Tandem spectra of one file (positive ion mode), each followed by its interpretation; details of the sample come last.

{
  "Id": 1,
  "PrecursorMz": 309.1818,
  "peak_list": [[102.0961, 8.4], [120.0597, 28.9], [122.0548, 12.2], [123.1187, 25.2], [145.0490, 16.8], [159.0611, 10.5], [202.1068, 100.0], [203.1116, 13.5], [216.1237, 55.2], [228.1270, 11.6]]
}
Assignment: Tentative formulas, best first: C16H25N2O4+ (score 0.08, explains 40%). It comes off at 3.3 min.

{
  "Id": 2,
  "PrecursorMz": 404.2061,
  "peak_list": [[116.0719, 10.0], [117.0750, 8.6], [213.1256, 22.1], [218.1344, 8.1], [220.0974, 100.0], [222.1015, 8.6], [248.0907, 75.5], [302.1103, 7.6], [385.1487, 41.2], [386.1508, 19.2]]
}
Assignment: Tentative composition C22H30NO6+. It comes off at 3.6 min.

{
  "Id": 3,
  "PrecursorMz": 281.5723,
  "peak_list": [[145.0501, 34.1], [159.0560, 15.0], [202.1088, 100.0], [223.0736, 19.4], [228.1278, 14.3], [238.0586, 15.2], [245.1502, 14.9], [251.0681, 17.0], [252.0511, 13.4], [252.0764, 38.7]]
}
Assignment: Not annotated. It comes off at 3.8 min.

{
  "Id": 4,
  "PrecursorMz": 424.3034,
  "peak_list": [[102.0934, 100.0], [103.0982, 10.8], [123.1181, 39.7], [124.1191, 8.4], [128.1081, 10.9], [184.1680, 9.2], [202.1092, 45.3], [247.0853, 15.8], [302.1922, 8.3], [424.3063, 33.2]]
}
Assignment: Tentative composition C24H42NO5+. A better scan would help confirm this. It comes off at 4.7 min.

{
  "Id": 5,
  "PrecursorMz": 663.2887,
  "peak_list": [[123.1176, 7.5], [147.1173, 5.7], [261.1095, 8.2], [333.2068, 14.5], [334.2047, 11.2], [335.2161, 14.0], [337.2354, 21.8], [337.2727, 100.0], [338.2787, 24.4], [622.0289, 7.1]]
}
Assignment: Fragments with one fitting formula: 147.1173 C11H15+, 123.1176 C9H15+. It comes off at 5.3 min.

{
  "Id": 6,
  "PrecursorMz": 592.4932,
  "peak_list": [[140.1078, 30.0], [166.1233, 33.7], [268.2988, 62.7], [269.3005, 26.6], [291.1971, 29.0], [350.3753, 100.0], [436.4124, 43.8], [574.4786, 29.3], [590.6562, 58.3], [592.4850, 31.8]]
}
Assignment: No confident match or formula. It comes off at 9.2 min.

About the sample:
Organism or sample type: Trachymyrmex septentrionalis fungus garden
Instrument: maXis
Study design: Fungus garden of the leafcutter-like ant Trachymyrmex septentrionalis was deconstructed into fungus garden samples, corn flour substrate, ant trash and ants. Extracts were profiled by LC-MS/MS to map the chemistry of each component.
Sample: extract: dichloromethane:methanol 2:1; method: C18 reversed phase, ESI positive, maXis Q-TOF; material: fungus garden
Study: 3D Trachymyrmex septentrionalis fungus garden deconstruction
